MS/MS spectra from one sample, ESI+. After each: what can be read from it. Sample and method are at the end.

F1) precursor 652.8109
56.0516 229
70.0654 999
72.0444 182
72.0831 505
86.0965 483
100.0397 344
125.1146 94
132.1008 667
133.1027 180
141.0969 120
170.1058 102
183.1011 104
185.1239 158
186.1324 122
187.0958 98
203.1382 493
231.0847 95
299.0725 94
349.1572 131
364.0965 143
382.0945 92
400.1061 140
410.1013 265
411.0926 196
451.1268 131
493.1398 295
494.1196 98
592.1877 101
Fragments with one fitting formula: 100.0397 C4H6NO2+, 86.0965 C5H12N+, 72.0444 C3H6NO+, 70.0654 C4H8N+. Possible markers: 86.0965 (leucine or isoleucine immonium), 70.0654 (proline immonium). Elutes at 24.8 min.

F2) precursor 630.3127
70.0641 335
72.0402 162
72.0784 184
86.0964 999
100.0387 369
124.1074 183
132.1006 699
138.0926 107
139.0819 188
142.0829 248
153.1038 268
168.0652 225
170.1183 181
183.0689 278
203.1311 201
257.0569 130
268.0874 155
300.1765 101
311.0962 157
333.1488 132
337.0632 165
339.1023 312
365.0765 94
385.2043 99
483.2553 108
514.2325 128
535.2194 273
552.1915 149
Fragments with one fitting formula: 153.1038 C8H13N2O+, 86.0964 C5H12N+, 70.0641 C4H8N+. Possible markers: 86.0964 (leucine or isoleucine immonium), 70.0641 (proline immonium). Elutes at 23.9 min.

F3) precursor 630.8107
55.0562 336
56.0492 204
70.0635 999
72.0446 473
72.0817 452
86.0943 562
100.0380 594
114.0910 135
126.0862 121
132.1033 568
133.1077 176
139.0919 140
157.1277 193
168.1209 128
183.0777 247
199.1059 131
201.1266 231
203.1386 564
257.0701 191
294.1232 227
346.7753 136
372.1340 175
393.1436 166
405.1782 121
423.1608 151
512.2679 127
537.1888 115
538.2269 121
Fragments with one fitting formula: 132.1033 C6H14NO2+, 72.0817 C4H10N+, 72.0446 C3H6NO+, 70.0635 C4H8N+, 56.0492 C3H6N+. Possible markers: 70.0635 (proline immonium). Elutes at 24.0 min.

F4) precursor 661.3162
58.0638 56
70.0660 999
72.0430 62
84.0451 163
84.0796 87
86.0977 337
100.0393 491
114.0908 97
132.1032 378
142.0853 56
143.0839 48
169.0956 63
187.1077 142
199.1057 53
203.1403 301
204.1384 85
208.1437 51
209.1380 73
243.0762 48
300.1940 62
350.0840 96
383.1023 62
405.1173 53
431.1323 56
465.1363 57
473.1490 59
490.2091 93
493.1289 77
Fragments with one fitting formula: 86.0977 C5H12N+, 84.0796 C5H10N+, 84.0451 C4H6NO+, 72.0430 C3H6NO+, 70.0660 C4H8N+, 58.0638 C3H8N+. Possible markers: 86.0977 (leucine or isoleucine immonium), 84.0451 (glutamate or glutamine fragment), 70.0660 (proline immonium). Elutes at 24.8 min.

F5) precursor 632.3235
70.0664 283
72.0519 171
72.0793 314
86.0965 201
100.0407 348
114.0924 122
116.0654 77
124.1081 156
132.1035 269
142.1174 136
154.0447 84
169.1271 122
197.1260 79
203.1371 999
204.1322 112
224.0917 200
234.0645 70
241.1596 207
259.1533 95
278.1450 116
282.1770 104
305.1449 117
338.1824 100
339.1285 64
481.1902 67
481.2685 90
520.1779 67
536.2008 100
Fragments with one fitting formula: 132.1035 C6H14NO2+, 100.0407 C4H6NO2+, 86.0965 C5H12N+, 72.0793 C4H10N+, 70.0664 C4H8N+. Possible markers: 86.0965 (leucine or isoleucine immonium), 70.0664 (proline immonium). Elutes at 23.9 min.

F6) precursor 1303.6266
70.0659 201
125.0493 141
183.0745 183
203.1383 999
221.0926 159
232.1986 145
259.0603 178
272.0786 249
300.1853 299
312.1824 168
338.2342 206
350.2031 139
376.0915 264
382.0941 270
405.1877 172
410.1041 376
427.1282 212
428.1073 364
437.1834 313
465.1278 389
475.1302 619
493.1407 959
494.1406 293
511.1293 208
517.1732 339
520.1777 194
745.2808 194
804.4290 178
Fragments with one fitting formula: 70.0659 C4H8N+. Possible markers: 70.0659 (proline immonium). Elutes at 24.7 min.

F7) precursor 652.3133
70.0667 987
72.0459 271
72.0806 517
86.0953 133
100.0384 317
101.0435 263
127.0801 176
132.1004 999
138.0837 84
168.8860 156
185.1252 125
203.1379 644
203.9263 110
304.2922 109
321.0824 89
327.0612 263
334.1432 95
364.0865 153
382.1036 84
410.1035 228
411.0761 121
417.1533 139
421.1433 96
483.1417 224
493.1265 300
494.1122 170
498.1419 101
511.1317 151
Fragments with one fitting formula: 86.0953 C5H12N+, 72.0806 C4H10N+, 72.0459 C3H6NO+, 70.0667 C4H8N+. Possible markers: 70.0667 (proline immonium). Elutes at 24.4 min.

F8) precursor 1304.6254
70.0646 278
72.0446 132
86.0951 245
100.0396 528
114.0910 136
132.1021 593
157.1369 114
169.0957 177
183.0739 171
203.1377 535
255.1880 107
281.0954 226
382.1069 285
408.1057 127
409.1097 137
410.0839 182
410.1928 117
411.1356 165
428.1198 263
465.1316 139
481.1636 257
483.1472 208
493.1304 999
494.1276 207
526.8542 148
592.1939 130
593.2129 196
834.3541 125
Fragments with one fitting formula: 100.0396 C4H6NO2+, 86.0951 C5H12N+, 72.0446 C3H6NO+, 70.0646 C4H8N+. Possible markers: 86.0951 (leucine or isoleucine immonium), 70.0646 (proline immonium). Elutes at 24.6 min.

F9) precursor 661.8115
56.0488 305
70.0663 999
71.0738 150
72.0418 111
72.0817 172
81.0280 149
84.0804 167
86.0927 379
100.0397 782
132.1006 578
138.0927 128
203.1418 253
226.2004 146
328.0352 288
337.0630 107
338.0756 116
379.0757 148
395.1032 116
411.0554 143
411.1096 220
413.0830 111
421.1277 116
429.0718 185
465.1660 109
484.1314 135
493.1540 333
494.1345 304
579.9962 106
Fragments with one fitting formula: 138.0927 C8H12NO+, 100.0397 C4H6NO2+, 84.0804 C5H10N+, 72.0817 C4H10N+, 70.0663 C4H8N+, 56.0488 C3H6N+. Possible markers: 84.0804 (lysine or pipecolate immonium), 70.0663 (proline immonium). Elutes at 24.5 min.

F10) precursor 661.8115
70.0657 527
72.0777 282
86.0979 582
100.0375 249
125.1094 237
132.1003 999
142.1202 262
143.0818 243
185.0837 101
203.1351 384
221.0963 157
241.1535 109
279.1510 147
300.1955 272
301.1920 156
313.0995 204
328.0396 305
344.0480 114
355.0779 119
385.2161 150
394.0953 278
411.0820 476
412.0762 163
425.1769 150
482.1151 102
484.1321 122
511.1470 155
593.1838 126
Fragments with one fitting formula: 86.0979 C5H12N+, 70.0657 C4H8N+. Possible markers: 86.0979 (leucine or isoleucine immonium), 70.0657 (proline immonium). Elutes at 23.9 min.

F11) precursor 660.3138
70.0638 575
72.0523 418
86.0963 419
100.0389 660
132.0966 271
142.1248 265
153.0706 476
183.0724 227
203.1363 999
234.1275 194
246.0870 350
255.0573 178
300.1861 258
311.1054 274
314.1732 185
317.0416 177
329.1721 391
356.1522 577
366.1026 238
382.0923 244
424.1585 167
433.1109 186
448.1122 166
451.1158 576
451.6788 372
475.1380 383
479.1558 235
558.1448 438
Fragments with one fitting formula: 86.0963 C5H12N+, 70.0638 C4H8N+. Possible markers: 86.0963 (leucine or isoleucine immonium), 70.0638 (proline immonium). Elutes at 24.2 min.

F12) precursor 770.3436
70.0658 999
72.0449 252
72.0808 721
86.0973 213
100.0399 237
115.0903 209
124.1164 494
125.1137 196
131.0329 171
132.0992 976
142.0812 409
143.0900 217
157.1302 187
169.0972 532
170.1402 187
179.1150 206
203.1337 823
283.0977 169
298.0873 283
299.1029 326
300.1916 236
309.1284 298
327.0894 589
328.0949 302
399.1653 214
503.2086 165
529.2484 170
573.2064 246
Fragments with one fitting formula: 100.0399 C4H6NO2+, 86.0973 C5H12N+, 72.0808 C4H10N+, 72.0449 C3H6NO+, 70.0658 C4H8N+. Possible markers: 86.0973 (leucine or isoleucine immonium), 70.0658 (proline immonium). Elutes at 24.4 min.

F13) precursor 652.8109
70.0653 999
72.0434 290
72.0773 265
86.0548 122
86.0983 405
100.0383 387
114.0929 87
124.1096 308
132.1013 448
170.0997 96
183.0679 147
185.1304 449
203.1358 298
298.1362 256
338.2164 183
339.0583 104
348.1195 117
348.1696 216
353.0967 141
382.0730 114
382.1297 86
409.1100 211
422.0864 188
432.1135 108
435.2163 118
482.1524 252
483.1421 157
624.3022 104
Fragments with one fitting formula: 114.0929 C6H12NO+, 72.0434 C3H6NO+, 70.0653 C4H8N+. Possible markers: 70.0653 (proline immonium). Elutes at 23.9 min.

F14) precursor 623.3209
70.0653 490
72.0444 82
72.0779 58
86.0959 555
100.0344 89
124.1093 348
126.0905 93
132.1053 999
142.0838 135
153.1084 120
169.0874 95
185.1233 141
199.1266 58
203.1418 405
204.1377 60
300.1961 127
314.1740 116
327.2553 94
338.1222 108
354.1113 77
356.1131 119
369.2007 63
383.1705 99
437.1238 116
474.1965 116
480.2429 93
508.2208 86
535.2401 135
Fragments with one fitting formula: 86.0959 C5H12N+, 72.0444 C3H6NO+, 70.0653 C4H8N+. Possible markers: 86.0959 (leucine or isoleucine immonium), 70.0653 (proline immonium). Elutes at 24.2 min.

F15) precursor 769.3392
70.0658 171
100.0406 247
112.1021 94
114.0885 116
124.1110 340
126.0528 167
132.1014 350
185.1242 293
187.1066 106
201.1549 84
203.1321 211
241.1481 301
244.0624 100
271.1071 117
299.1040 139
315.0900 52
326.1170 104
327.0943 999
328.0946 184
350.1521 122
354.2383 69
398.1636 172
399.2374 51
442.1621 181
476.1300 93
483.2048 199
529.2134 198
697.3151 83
Fragments with one fitting formula: 100.0406 C4H6NO2+, 70.0658 C4H8N+. Possible markers: 70.0658 (proline immonium). Elutes at 24.5 min.

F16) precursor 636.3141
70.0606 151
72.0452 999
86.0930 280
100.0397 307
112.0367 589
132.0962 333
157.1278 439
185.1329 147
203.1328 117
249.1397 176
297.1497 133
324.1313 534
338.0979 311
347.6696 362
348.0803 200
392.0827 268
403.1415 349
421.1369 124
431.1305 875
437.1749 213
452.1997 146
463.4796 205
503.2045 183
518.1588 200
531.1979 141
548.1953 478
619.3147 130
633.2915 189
Fragments with one fitting formula: 100.0397 C4H6NO2+, 72.0452 C3H6NO+. Elutes at 24.7 min.

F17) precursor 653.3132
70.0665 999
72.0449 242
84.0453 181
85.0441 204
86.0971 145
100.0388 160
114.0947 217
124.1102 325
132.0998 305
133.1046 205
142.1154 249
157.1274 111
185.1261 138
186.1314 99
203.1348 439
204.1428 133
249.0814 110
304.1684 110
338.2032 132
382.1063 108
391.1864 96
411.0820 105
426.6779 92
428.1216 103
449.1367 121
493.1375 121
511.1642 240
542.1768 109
Fragments with one fitting formula: 86.0971 C5H12N+, 84.0453 C4H6NO+, 72.0449 C3H6NO+, 70.0665 C4H8N+. Possible markers: 84.0453 (glutamate or glutamine fragment), 70.0665 (proline immonium). Elutes at 24.1 min.

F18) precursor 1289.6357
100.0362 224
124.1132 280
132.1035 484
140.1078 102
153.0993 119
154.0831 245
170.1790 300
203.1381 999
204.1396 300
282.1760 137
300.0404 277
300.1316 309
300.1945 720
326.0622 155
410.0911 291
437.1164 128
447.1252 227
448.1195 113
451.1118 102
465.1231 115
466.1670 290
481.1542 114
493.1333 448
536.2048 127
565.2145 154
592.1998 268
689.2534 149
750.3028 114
Fragments with one fitting formula: 132.1035 C6H14NO2+, 124.1132 C8H14N+. Elutes at 24.7 min.

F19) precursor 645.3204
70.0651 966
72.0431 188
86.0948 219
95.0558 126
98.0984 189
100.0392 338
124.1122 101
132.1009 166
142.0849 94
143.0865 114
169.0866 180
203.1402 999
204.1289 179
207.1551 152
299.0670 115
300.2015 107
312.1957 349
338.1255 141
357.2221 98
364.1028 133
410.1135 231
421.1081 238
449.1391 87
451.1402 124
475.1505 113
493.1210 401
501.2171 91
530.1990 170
Fragments with one fitting formula: 86.0948 C5H12N+, 72.0431 C3H6NO+, 70.0651 C4H8N+. Possible markers: 86.0948 (leucine or isoleucine immonium), 70.0651 (proline immonium). Elutes at 24.3 min.

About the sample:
Sample origin: Nocardia sp.
Instrument: 6530A Q-TOF LC/MS
Preparation in this study: Bacterial extracts at 300 ng/uL, 2 uL injection, reverse phase C18 LC, positive electrospray ionization on an Agilent 6530A Q-TOF.
Latitude and longitude as deposited: 26.59 N, 102.03 W
Strain: CC216A
Data set: Mexican Actinobacterial Isolates
Accession: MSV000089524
